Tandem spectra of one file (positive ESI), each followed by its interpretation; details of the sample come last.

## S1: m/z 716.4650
(89.060, 1%) "C4H9O2+",(133.086, 1%) "C6H13O3+",(177.112, 1%) "C8H17O4+",(716.462, 100%) "precursor"
[M+NH4]+ of C34H66O12S; probably CCCCCCCCC=CCCCCCCCCOCCOCCOCCOCCOCCOCCOCCOC(=O)CS(=O)(=O)O or a near isomer. A better scan would help confirm this. (p = 0.70). It comes off at 8.8 min.
Ranked candidates for C34H66O12S [M+NH4]+: CCCCCCCCC=CCCCCCCCCOCCOCCOCCOCCOCCOCCOCCOC(=O)CS(=O)(=O)O: 70%; something else: 30%

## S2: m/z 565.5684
(128.954, 2%),(165.092, 2%),(207.134, 3%),(251.129, 3%),(281.294, 13%) "C18H37N2+"
(282.233, 2%),(282.280, 100%) "C18H36NO+",(283.284, 15%),(299.305, 17%) "C18H39N2O+",(300.285, 3%)
(300.310, 7%),(309.326, 17%) "C20H41N2+",(310.311, 70%) "C20H40NO+",(311.315, 17%),(312.321, 4%)
(327.338, 16%) "C20H43N2O+",(328.342, 6%),(563.382, 6%),(563.429, 5%),(565.570, 8%) "precursor"
[M+H]+ of C36H72N2O2; probably N-[2-(hexadecanoylamino)ethyl]octadecanamide, CCCCCCCCCCCCCCCCCC(=O)NCCNC(=O)CCCCCCCCCCCCCCC or a near isomer. (p = 0.73). It comes off at 9.4 min.
Ranked candidates for C36H72N2O2 [M+H]+: N-[2-(hexadecanoylamino)ethyl]octadecanamide, CCCCCCCCCCCCCCCCCC(=O)NCCNC(=O)CCCCCCCCCCCCCCC: 73%; something else: 27%

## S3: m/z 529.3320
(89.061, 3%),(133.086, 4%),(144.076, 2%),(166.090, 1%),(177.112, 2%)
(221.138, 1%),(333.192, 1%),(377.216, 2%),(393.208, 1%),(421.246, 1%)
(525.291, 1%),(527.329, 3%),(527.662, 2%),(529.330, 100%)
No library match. No formula scored well. Small ions: 144.076 C5H10N3O2+, 89.061 C4H9O2+. Commonly read as 89.061 (polyethylene glycol unit), though other structures fit. It comes off at 8.8 min.

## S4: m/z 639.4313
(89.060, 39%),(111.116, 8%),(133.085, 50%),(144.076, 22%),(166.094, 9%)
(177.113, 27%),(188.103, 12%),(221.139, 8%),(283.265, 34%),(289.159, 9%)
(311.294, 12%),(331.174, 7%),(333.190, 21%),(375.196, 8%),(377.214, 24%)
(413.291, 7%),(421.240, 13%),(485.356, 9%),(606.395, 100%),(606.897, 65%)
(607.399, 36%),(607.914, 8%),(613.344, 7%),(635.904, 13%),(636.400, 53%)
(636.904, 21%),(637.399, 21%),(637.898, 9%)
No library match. No formula scored well. Small ions: 144.076 C5H10N3O2+, 111.116 C8H15+, 89.060 C4H9O2+. Commonly read as 89.060 (polyethylene glycol unit), though other structures fit. It comes off at 8.9 min.

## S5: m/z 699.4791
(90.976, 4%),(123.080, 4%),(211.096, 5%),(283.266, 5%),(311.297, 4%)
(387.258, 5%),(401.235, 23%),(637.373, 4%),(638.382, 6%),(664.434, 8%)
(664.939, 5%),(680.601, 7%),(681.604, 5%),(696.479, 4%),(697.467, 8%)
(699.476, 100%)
Best ion formula, uncertain: C40H68NaO8+. A better scan would help confirm this. It comes off at 9.5 min.

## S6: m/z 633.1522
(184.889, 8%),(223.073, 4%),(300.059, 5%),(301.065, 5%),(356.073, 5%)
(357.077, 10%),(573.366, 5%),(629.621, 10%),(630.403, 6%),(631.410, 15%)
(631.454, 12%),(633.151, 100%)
Reads as siloxane background ion. A better scan would help confirm this. (p = 0.93). It comes off at 9.6 min.

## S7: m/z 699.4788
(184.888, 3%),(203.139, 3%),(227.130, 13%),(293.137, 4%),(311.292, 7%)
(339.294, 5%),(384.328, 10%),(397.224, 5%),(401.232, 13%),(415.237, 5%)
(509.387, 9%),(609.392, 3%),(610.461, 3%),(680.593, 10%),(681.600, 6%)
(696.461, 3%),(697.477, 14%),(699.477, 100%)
Best ion formula, uncertain: C40H68NaO8+. A better scan would help confirm this. It comes off at 9.6 min.

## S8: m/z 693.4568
(209.081, 4%) "C11H13O4+",(211.093, 6%) "C9H16NaO4+",(212.097, 1%),(227.130, 3%),(255.163, 1%)
(267.121, 1%),(309.130, 1%),(309.275, 2%) "C18H38NaO2+",(310.280, 1%),(311.295, 2%) "C20H39O2+"
(389.247, 1%),(435.199, 2%) "C21H32NaO8+",(437.218, 11%) "C21H34NaO8+",(438.222, 2%),(483.367, 3%)
(484.383, 1%),(503.342, 3%),(504.341, 1%),(505.351, 15%),(506.354, 3%)
(551.395, 1%),(637.373, 3%),(690.504, 3%),(691.354, 1%),(691.442, 29%)
(693.457, 100%) "precursor"
Composition C37H66NaO10+; not identified further. A better scan would help confirm this. (p = 0.92). It comes off at 9.5 min.

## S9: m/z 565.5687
(95.084, 2%),(137.056, 2%),(191.105, 3%),(207.139, 4%),(251.125, 2%)
(263.164, 14%),(264.166, 6%),(267.269, 2%),(281.295, 12%) "C18H37N2+",(282.279, 100%) "C18H36NO+"
(283.282, 24%),(299.306, 21%) "C18H39N2O+",(300.302, 5%),(309.325, 15%) "C20H41N2+",(310.269, 2%)
(310.311, 100%) "C20H40NO+",(311.314, 14%),(312.332, 2%),(327.335, 21%) "C20H43N2O+",(328.341, 6%)
(421.188, 3%),(562.409, 3%),(562.866, 2%),(563.318, 3%),(563.391, 13%)
(563.427, 9%),(565.568, 9%) "precursor"
[M+H]+ of C36H72N2O2; probably N-[2-(hexadecanoylamino)ethyl]octadecanamide, CCCCCCCCCCCCCCCCCC(=O)NCCNC(=O)CCCCCCCCCCCCCCC or a near isomer. (p = 0.72). It comes off at 9.5 min.
Ranked candidates for C36H72N2O2 [M+H]+: N-[2-(hexadecanoylamino)ethyl]octadecanamide, CCCCCCCCCCCCCCCCCC(=O)NCCNC(=O)CCCCCCCCCCCCCCC: 72%; something else: 28%

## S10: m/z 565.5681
(95.086, 3%),(133.087, 3%),(281.296, 22%) "C18H37N2+",(282.281, 86%) "C18H36NO+",(283.284, 17%)
(299.305, 24%) "C18H39N2O+",(300.308, 6%),(309.331, 14%),(310.265, 4%),(310.311, 100%) "C20H40NO+"
(311.315, 18%),(312.319, 4%),(327.338, 27%) "C20H43N2O+",(328.335, 7%),(562.386, 6%)
(563.395, 6%),(565.563, 11%) "precursor"
[M+H]+ of C36H72N2O2; probably N-[2-(hexadecanoylamino)ethyl]octadecanamide, CCCCCCCCCCCCCCCCCC(=O)NCCNC(=O)CCCCCCCCCCCCCCC or a near isomer. Likely class: Fatty Acyls. (p = 0.73). It comes off at 9.3 min.
Ranked candidates for C36H72N2O2 [M+H]+: N-[2-(hexadecanoylamino)ethyl]octadecanamide, CCCCCCCCCCCCCCCCCC(=O)NCCNC(=O)CCCCCCCCCCCCCCC: 73%; something else: 27%

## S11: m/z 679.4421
(137.057, 2%) "C6H10NaO2+",(169.053, 2%),(197.079, 3%) "C8H14NaO4+",(211.097, 6%) "C11H15O4+",(219.146, 2%)
(312.328, 3%),(423.199, 8%) "C20H32NaO8+",(491.335, 12%),(505.355, 10%) "C30H49O6+",(536.542, 2%)
(537.492, 3%),(662.685, 3%),(676.447, 4%),(677.441, 10%),(677.479, 9%)
(679.441, 100%) "precursor"
Best ion formula, uncertain: C36H64NaO10+. It comes off at 9.4 min.

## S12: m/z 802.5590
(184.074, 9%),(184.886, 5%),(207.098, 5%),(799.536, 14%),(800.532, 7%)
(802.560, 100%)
Best ion formula, uncertain: C43H81NO10P+. It comes off at 9.7 min.

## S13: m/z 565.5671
(233.115, 5%),(235.129, 6%),(237.106, 4%),(281.295, 24%) "C18H37N2+",(282.280, 100%) "C18H36NO+"
(283.282, 12%),(299.304, 15%) "C18H39N2O+",(300.307, 9%),(309.331, 22%),(310.311, 97%) "C20H40NO+"
(311.316, 28%),(327.339, 29%) "C20H43N2O+",(328.328, 4%),(505.347, 4%),(562.367, 5%)
(563.392, 15%)
[M+H]+ of C36H72N2O2; probably N-[2-(hexadecanoylamino)ethyl]octadecanamide, CCCCCCCCCCCCCCCCCC(=O)NCCNC(=O)CCCCCCCCCCCCCCC or a near isomer. (p = 0.73). It comes off at 9.2 min.
Ranked candidates for C36H72N2O2 [M+H]+: N-[2-(hexadecanoylamino)ethyl]octadecanamide, CCCCCCCCCCCCCCCCCC(=O)NCCNC(=O)CCCCCCCCCCCCCCC: 73%; something else: 27%

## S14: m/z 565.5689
(95.087, 5%) "C7H11+",(121.098, 4%),(281.295, 21%) "C18H37N2+",(282.279, 100%) "C18H36NO+",(283.284, 23%)
(299.308, 33%) "C18H39N2O+",(300.311, 5%),(309.326, 13%) "C20H41N2+",(310.312, 95%) "C20H40NO+",(311.312, 20%)
(327.336, 18%) "C20H43N2O+",(328.341, 4%),(563.259, 4%),(563.366, 4%),(563.414, 8%)
(565.566, 11%) "precursor"
[M+H]+ of C36H72N2O2; probably N-[2-(hexadecanoylamino)ethyl]octadecanamide, CCCCCCCCCCCCCCCCCC(=O)NCCNC(=O)CCCCCCCCCCCCCCC or a near isomer. Likely class: Fatty Acyls. (p = 0.73). It comes off at 9.3 min.
Ranked candidates for C36H72N2O2 [M+H]+: N-[2-(hexadecanoylamino)ethyl]octadecanamide, CCCCCCCCCCCCCCCCCC(=O)NCCNC(=O)CCCCCCCCCCCCCCC: 73%; something else: 27%

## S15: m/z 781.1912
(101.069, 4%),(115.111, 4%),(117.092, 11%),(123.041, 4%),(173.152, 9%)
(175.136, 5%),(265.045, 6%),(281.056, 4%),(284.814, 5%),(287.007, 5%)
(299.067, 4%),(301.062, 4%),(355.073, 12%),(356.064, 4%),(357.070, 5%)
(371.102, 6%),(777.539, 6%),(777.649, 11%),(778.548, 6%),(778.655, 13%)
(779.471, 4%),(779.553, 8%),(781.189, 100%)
Reads as siloxane background ion. A better scan would help confirm this. (p = 0.93). It comes off at 10.6 min.

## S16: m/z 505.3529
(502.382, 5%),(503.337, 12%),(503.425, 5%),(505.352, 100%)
Best ion formula, uncertain: C30H49O6+. It comes off at 9.4 min.

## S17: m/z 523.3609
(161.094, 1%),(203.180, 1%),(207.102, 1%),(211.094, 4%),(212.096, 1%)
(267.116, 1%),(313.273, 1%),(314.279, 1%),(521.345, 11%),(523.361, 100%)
Best ion formula, uncertain: C28H52NaO7+. It comes off at 9.1 min.

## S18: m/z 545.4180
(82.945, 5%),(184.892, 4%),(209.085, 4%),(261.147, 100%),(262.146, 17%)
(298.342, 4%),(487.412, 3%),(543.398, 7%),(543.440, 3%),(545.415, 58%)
C32H58NaO5+; most likely C32H58O5 as [M+Na]+. No structure assigned. (p = 0.87). It comes off at 10.4 min.
Ranked candidates for C32H58O5 [M+Na]+: CCCCCCCCCCCCCCCCCC(=O)OC1CCC(C)C23OC(C)C(CC(O)C12C)C3O (in silico): 4%; CCCCCCCCCCCCCCCCCC(=O)OC1CCC(O)C2CC(=O)OC(C)CCCCC12 (in silico): 3%; CCCCCCCCCCCCCCCCCOC1OC2OC3(C)CCC4C(C)CCC(C1C)C24OO3 (in silico): 3%; something else: 90%

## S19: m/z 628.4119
(89.061, 1%) "C4H9O2+",(133.086, 1%) "C6H13O3+",(177.111, 1%) "C8H17O4+",(628.409, 100%) "precursor"
Tentatively CCCCCCCCC=CCCCCCCCCOCCOCCOCCOCCOCCOC(=O)CS(=O)(=O)O or a related isomer (C30H58O10S, [M+NH4]+). A better scan would help confirm this. (p = 0.60). It comes off at 8.9 min.
Ranked candidates for C30H58O10S [M+NH4]+: CCCCCCCCC=CCCCCCCCCOCCOCCOCCOCCOCCOC(=O)CS(=O)(=O)O: 60%; something else: 40%

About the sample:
Organism: Homo sapiens
Acquired on: maXis
Preparation in this study: C18 reversed-phase UPLC coupled to Bruker Daltonics maXis Impact QTOF mass spectrometer.
Study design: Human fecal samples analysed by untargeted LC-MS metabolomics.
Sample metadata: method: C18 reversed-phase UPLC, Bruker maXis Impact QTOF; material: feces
Project: ONR - Human- QTOF
Keywords: human, fecal
Accession: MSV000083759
